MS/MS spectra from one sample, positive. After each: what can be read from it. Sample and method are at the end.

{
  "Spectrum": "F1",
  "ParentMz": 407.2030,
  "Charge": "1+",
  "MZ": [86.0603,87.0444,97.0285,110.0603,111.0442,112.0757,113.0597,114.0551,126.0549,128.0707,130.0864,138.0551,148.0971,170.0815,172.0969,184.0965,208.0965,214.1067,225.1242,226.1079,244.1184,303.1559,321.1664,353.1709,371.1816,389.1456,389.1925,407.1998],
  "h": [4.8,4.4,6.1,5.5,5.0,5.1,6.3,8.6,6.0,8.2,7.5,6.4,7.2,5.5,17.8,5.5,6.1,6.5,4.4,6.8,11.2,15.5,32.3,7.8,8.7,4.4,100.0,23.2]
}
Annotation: Mass differences fit H2O to 389.1925. Formula candidates: C17H31N2O9+ (score 0.74, explains 96%). Top candidate: [M+H]+ of C17H30N2O9. Assuming C17H31N2O9+: fragments: 389.1925 C17H29N2O8+, 371.1816 C17H27N2O7+, 353.1709 C17H25N2O6+, 321.1664 C13H25N2O7+, 303.1559 C13H23N2O6+, 244.1184 C11H18NO5+, 226.1079 C11H16NO4+, 225.1242 C11H17N2O3+, 214.1067 C10H16NO4+, 208.0965 C11H14NO3+, 184.0965 C9H14NO3+, 172.0969 C8H14NO3+, 170.0815 C8H12NO3+, 148.0971 C6H14NO3+, 138.0551 C7H8NO2+, 130.0864 C6H12NO2+, 128.0707 C6H10NO2+, 126.0549 C6H8NO2+, 114.0551 C5H8NO2+, 113.0597 C6H9O2+, 112.0757 C6H10NO+, 111.0442 C6H7O2+, 110.0603 C6H8NO+, 97.0285 C5H5O2+, 87.0444 C4H7O2+, 86.0603 C4H8NO+. Retention 55 s.

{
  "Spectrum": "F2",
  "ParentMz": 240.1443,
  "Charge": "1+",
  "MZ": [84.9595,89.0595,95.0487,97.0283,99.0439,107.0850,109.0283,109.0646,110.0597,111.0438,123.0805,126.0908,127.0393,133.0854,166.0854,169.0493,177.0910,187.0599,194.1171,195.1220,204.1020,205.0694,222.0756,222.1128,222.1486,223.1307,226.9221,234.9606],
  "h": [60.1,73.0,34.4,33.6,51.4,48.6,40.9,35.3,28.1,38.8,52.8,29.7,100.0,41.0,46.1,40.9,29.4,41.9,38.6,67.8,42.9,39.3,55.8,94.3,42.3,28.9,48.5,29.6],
  "ion": ["","C4H9O2+ (loss of C5H13NO4)","C6H7O+ (loss of C3H15NO5)","C5H5O2+ (loss of C4H17NO4)","C5H7O2+ (loss of C4H15NO4)","C8H11+ (loss of CH11NO6)","C6H5O2+ (loss of C3H17NO4)","C7H9O+ (loss of C2H13NO5)","","C6H7O2+ (loss of C3H15NO4)","C8H11O+ (loss of CH11NO5)","","C6H7O3+ (loss of C3H15NO3)","C6H13O3+ (loss of C3H9NO3)","","","","","","C8H19O5+ (loss of CH3NO)","","","","","","","",""]
}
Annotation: Best ion formula, uncertain: C9H22NO6+. The call may need more than this one scan. Retention 52 s.

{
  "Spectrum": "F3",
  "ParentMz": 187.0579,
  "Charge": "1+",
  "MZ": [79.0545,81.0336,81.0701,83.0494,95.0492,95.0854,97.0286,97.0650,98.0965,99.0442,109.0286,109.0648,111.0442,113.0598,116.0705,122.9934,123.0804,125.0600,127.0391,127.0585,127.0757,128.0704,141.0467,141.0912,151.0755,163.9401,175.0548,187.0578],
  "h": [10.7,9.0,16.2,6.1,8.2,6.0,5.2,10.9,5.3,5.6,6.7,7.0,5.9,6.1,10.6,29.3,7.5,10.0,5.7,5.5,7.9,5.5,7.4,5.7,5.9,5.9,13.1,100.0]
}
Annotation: Ion formula C6H12NaO5+; adduct and structure open. A better scan would help confirm this. Retention 54 s.

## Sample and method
Source given for the study: environmental samples
Mass spectrometer: Q Exactive
Study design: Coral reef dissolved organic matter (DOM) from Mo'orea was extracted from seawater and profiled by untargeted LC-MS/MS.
Material: seawater DOM (PPL extract)
Method: Q Exactive LC-MS/MS, PPL extract
Setting: coral reef, Mo'orea
Data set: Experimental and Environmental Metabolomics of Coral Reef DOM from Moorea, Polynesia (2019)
